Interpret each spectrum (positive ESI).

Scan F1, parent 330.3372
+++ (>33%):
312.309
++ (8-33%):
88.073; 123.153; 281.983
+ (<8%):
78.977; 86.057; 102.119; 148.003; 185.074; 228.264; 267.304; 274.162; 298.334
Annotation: Best ion formula, uncertain: C20H44NO2+. Much of the strong signal is not assigned to this ion. Retention time: 1018 s.

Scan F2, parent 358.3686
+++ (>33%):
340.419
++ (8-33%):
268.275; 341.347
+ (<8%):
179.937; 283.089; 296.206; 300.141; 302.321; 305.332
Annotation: Composition C22H48NO2+; not identified further. Retention time: 1016 s.

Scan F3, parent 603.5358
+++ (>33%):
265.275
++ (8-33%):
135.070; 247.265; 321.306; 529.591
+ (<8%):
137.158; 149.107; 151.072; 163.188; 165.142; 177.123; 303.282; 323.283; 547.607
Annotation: Best ion formula, uncertain: C39H71O4+. Much of the strong signal is not assigned to this ion. Retention time: 1018 s.

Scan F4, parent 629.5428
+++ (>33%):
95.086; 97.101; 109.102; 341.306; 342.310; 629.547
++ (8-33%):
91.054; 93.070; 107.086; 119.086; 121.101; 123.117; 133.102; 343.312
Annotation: By mass alone: 133.102 C10H13+, 123.117 C9H15+, 121.101 C9H13+, 119.086 C9H11+, 109.102 C8H13+, 107.086 C8H11+, 97.101 C7H13+, 95.086 C7H11+, 93.070 C7H9+, 91.054 C7H7+. Commonly read as 91.054 (benzyl or tropylium), though other structures fit. Retention time: 1040 s.

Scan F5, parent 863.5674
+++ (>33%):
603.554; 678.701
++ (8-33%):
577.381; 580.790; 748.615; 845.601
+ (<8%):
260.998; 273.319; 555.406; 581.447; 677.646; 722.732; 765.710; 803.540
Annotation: Composition C45H84O13P+; not identified further. Another ion of the same compound would help confirm this. Much of the strong signal is not assigned to this ion. Retention time: 1033 s.

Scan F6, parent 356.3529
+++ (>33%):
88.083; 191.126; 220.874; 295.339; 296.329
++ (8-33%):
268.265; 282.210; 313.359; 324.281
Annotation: Best ion formula, uncertain: C22H46NO2+. Much of the strong signal is not assigned to this ion. Retention time: 1028 s.

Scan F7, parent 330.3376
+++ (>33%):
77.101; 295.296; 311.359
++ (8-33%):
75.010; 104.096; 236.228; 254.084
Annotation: Best ion formula, uncertain: C20H44NO2+. Much of the strong signal is not assigned to this ion. Retention time: 1043 s.

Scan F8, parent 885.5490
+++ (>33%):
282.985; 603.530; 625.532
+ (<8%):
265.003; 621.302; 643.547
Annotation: C45H83NaO13P+; most likely C45H83O13P as [M+Na]+. No structure assigned. This scan alone may not settle the call. Estimated probability 0.89. Retention time: 1032 s.

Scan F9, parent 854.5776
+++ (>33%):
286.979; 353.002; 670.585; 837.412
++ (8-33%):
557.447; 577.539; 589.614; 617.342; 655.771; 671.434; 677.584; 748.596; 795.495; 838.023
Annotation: Best ion formula, uncertain: C43H85NO13P+. Retention time: 1024 s.

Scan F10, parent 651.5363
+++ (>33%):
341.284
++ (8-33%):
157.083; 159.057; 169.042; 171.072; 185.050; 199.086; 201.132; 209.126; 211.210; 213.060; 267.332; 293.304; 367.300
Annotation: Best ion formula, uncertain: C43H71O4+. This scan alone may not settle the call. Estimated probability 0.77. Retention time: 1015 s.
Annotated peaks: 367.300 C26H39O+; 341.284 C24H37O+

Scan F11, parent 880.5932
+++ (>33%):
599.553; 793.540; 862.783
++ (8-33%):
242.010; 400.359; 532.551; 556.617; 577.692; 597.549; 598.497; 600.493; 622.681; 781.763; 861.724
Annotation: Best ion formula, uncertain: C45H87NO13P+. Retention time: 1037 s.

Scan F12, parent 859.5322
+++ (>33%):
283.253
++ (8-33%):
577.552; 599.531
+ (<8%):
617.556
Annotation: Best ion formula, uncertain: C43H81NaO13P+. This scan alone may not settle the call. Estimated probability 0.70. Retention time: 1018 s.
Annotated peaks: 577.552 C36H74NaO3+

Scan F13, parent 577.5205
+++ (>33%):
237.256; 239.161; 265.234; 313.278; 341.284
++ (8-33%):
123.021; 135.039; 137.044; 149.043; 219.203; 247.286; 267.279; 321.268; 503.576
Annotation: Best ion formula, uncertain: C37H69O4+. This scan alone may not settle the call. Much of the strong signal is not assigned to this ion. Retention time: 1047 s.

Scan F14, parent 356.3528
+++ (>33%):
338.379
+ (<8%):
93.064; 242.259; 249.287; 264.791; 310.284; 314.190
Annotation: Composition C22H46NO2+; not identified further. Much of the strong signal is not assigned to this ion. Retention time: 1019 s.

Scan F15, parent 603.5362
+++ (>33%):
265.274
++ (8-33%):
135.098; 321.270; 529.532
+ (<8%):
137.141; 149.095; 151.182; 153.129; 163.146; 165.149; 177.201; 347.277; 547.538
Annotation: Composition C39H71O4+; not identified further. This scan alone may not settle the call. Much of the strong signal is not assigned to this ion. Retention time: 1034 s.

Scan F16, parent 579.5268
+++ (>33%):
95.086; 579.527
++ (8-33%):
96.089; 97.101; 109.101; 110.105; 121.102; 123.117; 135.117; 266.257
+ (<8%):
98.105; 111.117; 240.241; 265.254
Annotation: By mass alone: 135.117 C10H15+, 123.117 C9H15+, 121.102 C9H13+, 111.117 C8H15+, 109.101 C8H13+, 97.101 C7H13+, 95.086 C7H11+. Retention time: 1016 s.

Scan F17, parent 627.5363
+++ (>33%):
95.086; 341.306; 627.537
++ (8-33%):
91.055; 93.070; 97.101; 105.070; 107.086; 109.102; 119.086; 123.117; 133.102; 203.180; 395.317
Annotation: Best ion formula, uncertain: C41H71O4+. Retention time: 1036 s.
Annotated peaks: 627.537 precursor; 395.317 C24H43O4+; 341.306 C21H41O3+; 203.180 C15H23+; 133.102 C10H13+; 123.117 C9H15+; 119.086 C9H11+; 109.102 C8H13+; 107.086 C8H11+; 105.070 C8H9+; 97.101 C7H13+; 95.086 C7H11+; 93.070 C7H9+; 91.055 C7H7+

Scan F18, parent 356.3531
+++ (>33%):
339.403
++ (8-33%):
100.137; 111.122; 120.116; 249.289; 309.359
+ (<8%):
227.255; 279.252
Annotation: Composition C22H46NO2+; not identified further. Much of the strong signal is not assigned to this ion. Retention time: 1046 s.

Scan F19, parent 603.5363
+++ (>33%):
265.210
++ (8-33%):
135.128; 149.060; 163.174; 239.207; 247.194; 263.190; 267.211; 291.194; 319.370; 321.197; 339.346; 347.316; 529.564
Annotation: Best ion formula, uncertain: C39H71O4+. This scan alone may not settle the call. Much of the strong signal is not assigned to this ion. Retention time: 1044 s.

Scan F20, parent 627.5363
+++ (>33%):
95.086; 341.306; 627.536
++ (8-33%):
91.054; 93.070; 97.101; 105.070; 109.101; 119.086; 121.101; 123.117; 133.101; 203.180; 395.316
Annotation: Best ion formula, uncertain: C41H71O4+. Retention time: 1046 s.
Annotated peaks: 627.536 precursor; 395.316 C24H43O4+; 341.306 C21H41O3+; 203.180 C15H23+; 133.101 C10H13+; 123.117 C9H15+; 121.101 C9H13+; 119.086 C9H11+; 109.101 C8H13+; 105.070 C8H9+; 97.101 C7H13+; 95.086 C7H11+; 93.070 C7H9+; 91.054 C7H7+

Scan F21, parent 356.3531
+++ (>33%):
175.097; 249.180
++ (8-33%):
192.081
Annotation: Composition C22H46NO2+; not identified further. Retention time: 1037 s.

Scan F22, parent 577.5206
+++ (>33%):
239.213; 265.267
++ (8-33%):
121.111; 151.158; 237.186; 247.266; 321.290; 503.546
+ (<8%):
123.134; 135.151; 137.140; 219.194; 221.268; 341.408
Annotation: Composition C37H69O4+; not identified further. This scan alone may not settle the call. Much of the strong signal is not assigned to this ion. Retention time: 1036 s.

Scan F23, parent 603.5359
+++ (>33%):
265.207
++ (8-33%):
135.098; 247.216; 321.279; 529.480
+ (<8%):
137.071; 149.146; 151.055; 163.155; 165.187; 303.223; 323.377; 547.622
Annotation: Best ion formula, uncertain: C39H71O4+. Much of the strong signal is not assigned to this ion. Retention time: 1026 s.

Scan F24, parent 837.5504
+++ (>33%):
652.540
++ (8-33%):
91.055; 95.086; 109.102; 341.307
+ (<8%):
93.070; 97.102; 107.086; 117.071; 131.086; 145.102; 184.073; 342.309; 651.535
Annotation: Composition C46H79NO10P+; not identified further. The selected precursor is its M+1 isotope peak. Retention time: 1021 s.

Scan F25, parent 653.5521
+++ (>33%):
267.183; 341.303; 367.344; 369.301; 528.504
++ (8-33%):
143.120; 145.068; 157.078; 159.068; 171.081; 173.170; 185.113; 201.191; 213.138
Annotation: Composition C43H73O4+; not identified further. This scan alone may not settle the call. Much of the strong signal is not assigned to this ion. Retention time: 1049 s.

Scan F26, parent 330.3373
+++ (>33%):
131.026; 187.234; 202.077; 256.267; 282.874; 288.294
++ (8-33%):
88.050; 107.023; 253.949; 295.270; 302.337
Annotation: Best ion formula, uncertain: C20H44NO2+. Much of the strong signal is not assigned to this ion. Retention time: 1026 s.

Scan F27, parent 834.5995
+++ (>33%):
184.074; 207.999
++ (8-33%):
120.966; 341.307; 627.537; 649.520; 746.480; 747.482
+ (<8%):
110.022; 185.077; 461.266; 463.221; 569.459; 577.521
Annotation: Best ion formula, uncertain: C48H85NO8P+. Retention time: 1052 s.

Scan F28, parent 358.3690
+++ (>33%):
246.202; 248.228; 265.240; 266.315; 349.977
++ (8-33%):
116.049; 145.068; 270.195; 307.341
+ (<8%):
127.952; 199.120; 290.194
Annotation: Best ion formula, uncertain: C22H48NO2+. Much of the strong signal is not assigned to this ion. Retention time: 1043 s.

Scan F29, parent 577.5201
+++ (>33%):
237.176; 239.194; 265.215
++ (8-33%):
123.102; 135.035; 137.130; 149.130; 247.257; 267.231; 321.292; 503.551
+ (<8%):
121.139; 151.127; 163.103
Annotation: Best ion formula, uncertain: C37H69O4+. Much of the strong signal is not assigned to this ion. Retention time: 1028 s.

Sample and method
Sample origin: Homo sapiens
Acquired on: LTQ Orbitrap Velos
Time: 48 h
Treatment: viral protein M plasmid
Strain: HEK293T
Material: cells
Data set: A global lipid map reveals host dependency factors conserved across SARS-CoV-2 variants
